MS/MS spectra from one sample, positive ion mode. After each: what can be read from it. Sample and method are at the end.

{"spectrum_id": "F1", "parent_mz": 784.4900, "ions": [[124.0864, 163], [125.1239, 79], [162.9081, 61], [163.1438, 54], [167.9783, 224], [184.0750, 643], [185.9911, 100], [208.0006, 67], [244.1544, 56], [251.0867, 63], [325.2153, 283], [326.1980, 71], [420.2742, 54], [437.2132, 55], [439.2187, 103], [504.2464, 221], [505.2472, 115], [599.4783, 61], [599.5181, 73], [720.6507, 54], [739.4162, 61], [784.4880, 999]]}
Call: Best ion formula, uncertain: C43H72NNaO8P+. This ion alone may not settle the call. Estimated probability 0.67. RT 10.5 min.
Peaks:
- 251.0867: C20H11+
- 326.1980: C17H28NO5+
- 599.5181: C41H68NaO+
- 784.4880: C43H72NNaO8P+ precursor

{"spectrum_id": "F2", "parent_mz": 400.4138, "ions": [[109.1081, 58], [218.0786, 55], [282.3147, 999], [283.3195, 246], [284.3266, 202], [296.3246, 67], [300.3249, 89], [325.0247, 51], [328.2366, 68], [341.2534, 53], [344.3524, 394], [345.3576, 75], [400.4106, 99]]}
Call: Best ion formula, uncertain: C25H54NO2+. This scan alone may not settle the call. Estimated probability 0.78. RT 10.4 min.
Peaks:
- 282.3147: C19H40N+
- 344.3524: C21H46NO2+

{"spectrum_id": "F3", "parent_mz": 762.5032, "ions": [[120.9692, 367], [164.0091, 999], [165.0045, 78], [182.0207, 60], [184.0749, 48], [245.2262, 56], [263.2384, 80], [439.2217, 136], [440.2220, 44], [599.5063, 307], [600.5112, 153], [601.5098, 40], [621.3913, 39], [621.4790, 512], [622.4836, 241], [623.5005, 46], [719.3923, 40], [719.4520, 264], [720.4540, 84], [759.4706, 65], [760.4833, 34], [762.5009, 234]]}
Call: Ion C41H74NNaO8P+, likely [M+Na]+ of C41H74NO8P; structure open. Likely class: Glycerophospholipids. Estimated probability 0.90. RT 10.7 min.
Peaks:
- 120.9692: C2H2O4P+
- 164.0091: C2H8NNaO4P+
- 263.2384: C18H31O+
- 440.2220: C22H35NO6P+
- 719.4520: C38H67NNaO8P+•
- 762.5009: C41H74NNaO8P+ precursor

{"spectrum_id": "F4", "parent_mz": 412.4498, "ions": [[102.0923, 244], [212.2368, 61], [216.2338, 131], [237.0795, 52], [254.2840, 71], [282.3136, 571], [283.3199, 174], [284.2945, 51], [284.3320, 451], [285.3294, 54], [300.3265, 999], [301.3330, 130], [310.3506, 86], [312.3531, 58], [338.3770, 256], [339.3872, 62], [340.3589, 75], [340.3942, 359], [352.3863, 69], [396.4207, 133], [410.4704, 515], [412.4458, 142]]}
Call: Best ion formula, uncertain: C27H58NO+. This scan alone may not settle the call. Estimated probability 0.69. RT 10.5 min.
Peaks:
- 102.0923: C5H12NO+
- 212.2368: C14H30N+
- 216.2338: C13H30NO+
- 254.2840: C17H36N+
- 284.2945: C18H38NO+
- 284.3320: C19H42N+
- 300.3265: C19H42NO+
- 338.3770: C23H48N+
- 340.3589: C22H46NO+
- 340.3942: C23H50N+
- 396.4207: C26H54NO+

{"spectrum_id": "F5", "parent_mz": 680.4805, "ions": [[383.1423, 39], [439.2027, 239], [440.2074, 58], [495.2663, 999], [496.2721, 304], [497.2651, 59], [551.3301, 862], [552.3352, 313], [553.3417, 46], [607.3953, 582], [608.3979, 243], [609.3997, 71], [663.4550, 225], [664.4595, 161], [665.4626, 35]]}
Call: Likely Tris(2,4-di-tert-butylphenyl)phosphate, CC(C)(C)c1ccc(OP(=O)(Oc2ccc(C(C)(C)C)cc2C(C)(C)C)Oc2ccc(C(C)(C)C)cc2C(C)(C)C)c(C(C)(C)C)c1 (C42H63O4P, [M+NH4]+). Likely class: Organic phosphoric acids and derivatives. Estimated probability 0.80. RT 10.3 min.
Peaks:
- 439.2027: C26H32O4P+
- 495.2663: C30H40O4P+
- 551.3301: C34H48O4P+
- 607.3953: C38H56O4P+
- 663.4550: C42H64O4P+
- 664.4595: C42H65O4P+•
Possible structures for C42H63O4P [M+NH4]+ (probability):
- Tris(2,4-di-tert-butylphenyl)phosphate, CC(C)(C)c1ccc(OP(=O)(Oc2ccc(C(C)(C)C)cc2C(C)(C)C)Oc2ccc(C(C)(C)C)cc2C(C)(C)C)c(C(C)(C)C)c1 (0.80)
- something else (0.20)

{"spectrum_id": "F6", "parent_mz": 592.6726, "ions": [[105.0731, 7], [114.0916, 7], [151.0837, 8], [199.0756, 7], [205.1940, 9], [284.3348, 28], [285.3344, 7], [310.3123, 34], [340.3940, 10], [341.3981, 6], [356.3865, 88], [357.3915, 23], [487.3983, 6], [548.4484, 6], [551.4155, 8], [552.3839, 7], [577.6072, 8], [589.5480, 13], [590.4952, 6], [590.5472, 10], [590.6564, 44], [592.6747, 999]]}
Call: Best ion formula, uncertain: C41H86N+. This scan alone may not settle the call. RT 10.4 min.

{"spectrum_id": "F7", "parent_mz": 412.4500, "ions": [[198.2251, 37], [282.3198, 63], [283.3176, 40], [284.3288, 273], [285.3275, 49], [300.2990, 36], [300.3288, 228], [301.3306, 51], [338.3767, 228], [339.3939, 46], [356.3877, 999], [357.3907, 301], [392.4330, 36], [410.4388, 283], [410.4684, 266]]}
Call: Best ion formula, uncertain: C27H58NO+. This scan alone may not settle the call. RT 10.7 min.

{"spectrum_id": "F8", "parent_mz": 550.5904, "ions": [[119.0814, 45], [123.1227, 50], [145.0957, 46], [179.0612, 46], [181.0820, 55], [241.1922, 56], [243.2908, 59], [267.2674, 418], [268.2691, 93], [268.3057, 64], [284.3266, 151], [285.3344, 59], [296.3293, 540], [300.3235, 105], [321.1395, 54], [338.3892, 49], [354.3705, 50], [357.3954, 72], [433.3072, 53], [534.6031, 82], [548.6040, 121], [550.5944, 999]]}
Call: Best ion formula, uncertain: C37H76NO+. RT 10.6 min.

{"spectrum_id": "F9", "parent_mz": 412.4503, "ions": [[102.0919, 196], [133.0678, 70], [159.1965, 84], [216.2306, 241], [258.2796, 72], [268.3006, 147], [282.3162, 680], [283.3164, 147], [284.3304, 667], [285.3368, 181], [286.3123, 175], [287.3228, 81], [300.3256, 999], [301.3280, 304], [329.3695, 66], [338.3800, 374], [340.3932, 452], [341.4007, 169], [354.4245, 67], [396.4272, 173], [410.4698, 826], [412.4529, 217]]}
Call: Best ion formula, uncertain: C27H58NO+. This scan alone may not settle the call. Estimated probability 0.67. RT 10.5 min.
Peaks:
- 102.0919: C5H12NO+
- 258.2796: C16H36NO+
- 268.3006: C18H38N+
- 282.3162: C19H40N+
- 284.3304: C19H42N+
- 286.3123: C18H40NO+
- 300.3256: C19H42NO+
- 338.3800: C23H48N+
- 340.3932: C23H50N+
- 412.4529: C27H58NO+ precursor

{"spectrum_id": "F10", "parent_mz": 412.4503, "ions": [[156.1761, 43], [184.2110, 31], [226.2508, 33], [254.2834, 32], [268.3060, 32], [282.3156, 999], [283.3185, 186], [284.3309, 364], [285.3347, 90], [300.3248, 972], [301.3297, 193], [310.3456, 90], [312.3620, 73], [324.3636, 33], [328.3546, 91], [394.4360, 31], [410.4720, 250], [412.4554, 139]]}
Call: The ion is C27H58NO+. This scan alone may not settle the call. RT 10.2 min.

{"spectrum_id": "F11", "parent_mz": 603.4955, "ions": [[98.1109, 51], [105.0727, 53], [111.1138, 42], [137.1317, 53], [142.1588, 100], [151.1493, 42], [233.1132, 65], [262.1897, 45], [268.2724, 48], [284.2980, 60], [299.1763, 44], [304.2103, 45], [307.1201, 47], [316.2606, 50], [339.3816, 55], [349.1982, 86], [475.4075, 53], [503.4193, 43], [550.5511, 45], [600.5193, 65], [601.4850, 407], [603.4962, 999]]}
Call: Best ion formula, uncertain: C38H67O5+. This scan alone may not settle the call. RT 10.1 min.

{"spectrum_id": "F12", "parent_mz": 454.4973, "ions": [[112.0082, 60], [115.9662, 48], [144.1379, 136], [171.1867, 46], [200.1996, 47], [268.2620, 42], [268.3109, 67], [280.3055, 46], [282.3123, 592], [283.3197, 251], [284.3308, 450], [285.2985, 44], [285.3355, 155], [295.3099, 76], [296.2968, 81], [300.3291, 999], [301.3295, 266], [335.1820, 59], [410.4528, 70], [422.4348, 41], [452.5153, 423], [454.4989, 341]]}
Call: Best ion formula, uncertain: C30H64NO+. This scan alone may not settle the call. RT 10.7 min.

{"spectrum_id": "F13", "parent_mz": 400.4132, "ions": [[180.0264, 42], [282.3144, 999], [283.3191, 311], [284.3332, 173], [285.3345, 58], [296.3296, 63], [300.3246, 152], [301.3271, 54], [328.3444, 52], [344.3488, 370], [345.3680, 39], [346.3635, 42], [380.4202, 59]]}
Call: Best ion formula, uncertain: C25H54NO2+. This scan alone may not settle the call. RT 10.4 min.

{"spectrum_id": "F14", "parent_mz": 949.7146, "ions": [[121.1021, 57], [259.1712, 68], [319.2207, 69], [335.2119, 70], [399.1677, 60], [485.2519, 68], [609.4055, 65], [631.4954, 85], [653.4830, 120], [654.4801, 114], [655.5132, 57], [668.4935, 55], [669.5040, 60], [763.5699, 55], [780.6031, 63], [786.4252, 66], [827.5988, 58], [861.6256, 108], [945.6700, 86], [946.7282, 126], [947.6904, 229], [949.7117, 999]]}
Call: Best ion formula, uncertain: C57H98NaO9+. This scan alone may not settle the call. RT 10.6 min.

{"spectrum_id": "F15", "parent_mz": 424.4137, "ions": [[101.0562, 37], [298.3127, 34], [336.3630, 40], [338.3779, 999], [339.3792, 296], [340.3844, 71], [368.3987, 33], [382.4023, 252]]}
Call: The ion is C27H54NO2+. This scan alone may not settle the call. Estimated probability 0.96. RT 10.3 min.
Peaks:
- 338.3779: C23H48N+

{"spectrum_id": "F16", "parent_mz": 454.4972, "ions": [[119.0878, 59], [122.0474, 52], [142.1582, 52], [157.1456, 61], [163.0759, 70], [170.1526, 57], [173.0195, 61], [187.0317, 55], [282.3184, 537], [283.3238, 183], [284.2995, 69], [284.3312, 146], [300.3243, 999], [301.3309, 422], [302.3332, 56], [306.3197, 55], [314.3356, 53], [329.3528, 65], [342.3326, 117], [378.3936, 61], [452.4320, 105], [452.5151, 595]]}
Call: Best ion formula, uncertain: C30H64NO+. This scan alone may not settle the call. RT 10.5 min.

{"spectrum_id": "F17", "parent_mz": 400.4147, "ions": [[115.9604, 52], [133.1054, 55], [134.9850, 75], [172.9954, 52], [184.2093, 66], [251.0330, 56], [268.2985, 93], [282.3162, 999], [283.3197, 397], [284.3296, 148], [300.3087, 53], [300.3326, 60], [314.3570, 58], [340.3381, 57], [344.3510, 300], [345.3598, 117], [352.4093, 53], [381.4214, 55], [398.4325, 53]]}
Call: The ion is C25H54NO2+. This scan alone may not settle the call. Estimated probability 0.91. RT 10.5 min.
Peaks:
- 282.3162: C19H40N+
Possible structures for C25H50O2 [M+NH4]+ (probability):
- Pentacosanoic acid, CCCCCCCCCCCCCCCCCCCCCCCCC(=O)O (0.13)
- Methyl tetracosanoate, CCCCCCCCCCCCCCCCCCCCCCCC(=O)OC (0.04)
- Stearyl heptanoate, CCCCCCCCCCCCCCCCCCOC(=O)CCCCCC (0.03)
- something else (0.80)

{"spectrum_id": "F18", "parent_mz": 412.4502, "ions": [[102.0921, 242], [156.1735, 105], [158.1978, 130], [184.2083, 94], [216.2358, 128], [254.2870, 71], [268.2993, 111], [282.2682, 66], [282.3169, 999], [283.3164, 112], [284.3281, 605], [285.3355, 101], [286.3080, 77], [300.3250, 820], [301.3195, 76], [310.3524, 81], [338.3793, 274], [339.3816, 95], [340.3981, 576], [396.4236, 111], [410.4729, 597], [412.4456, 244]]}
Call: Best ion formula, uncertain: C27H58NO+. This scan alone may not settle the call. RT 10.5 min.

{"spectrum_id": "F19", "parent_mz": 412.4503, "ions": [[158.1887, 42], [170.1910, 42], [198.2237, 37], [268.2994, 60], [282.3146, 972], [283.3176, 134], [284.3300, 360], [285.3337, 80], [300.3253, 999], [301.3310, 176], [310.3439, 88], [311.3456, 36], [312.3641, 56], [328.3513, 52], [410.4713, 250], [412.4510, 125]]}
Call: Best ion formula, uncertain: C27H58NO+. This scan alone may not settle the call. Estimated probability 0.71. RT 10.2 min.
Peaks:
- 170.1910: C11H24N+
- 268.2994: C18H38N+
- 282.3146: C19H40N+
- 300.3253: C19H42NO+
- 312.3641: C21H46N+
- 412.4510: C27H58NO+ precursor

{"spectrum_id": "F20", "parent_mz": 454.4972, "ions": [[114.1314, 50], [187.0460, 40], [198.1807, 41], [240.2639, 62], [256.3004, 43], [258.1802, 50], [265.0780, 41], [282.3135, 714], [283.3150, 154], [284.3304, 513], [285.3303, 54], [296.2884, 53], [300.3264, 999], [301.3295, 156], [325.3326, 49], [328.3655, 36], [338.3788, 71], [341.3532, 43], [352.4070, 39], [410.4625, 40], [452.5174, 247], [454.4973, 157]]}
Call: Best ion formula, uncertain: C30H64NO+. This scan alone may not settle the call. Estimated probability 0.76. RT 10.7 min.
Peaks:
- 256.3004: C17H38N+
- 284.3304: C19H42N+
- 300.3264: C19H42NO+
- 338.3788: C23H48N+
- 454.4973: C30H64NO+ precursor

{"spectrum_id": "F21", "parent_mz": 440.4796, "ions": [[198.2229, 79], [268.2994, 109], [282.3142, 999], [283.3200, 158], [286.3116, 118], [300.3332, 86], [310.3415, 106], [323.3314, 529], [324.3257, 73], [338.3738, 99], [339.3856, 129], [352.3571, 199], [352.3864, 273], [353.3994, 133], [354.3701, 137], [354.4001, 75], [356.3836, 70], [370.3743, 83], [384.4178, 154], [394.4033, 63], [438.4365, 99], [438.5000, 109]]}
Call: The ion is C29H62NO+. This scan alone may not settle the call. RT 10.5 min.

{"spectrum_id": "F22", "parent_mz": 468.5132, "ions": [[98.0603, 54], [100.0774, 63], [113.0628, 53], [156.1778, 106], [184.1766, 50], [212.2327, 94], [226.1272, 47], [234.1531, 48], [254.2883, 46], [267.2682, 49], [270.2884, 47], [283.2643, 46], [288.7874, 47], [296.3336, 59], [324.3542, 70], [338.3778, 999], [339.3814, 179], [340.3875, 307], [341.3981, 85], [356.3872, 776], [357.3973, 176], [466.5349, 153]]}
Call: Best ion formula, uncertain: C31H66NO+. RT 10.4 min.

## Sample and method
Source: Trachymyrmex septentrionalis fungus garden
MS platform: maXis
Material: fungus garden
Extract: dichloromethane:methanol 2:1
Method: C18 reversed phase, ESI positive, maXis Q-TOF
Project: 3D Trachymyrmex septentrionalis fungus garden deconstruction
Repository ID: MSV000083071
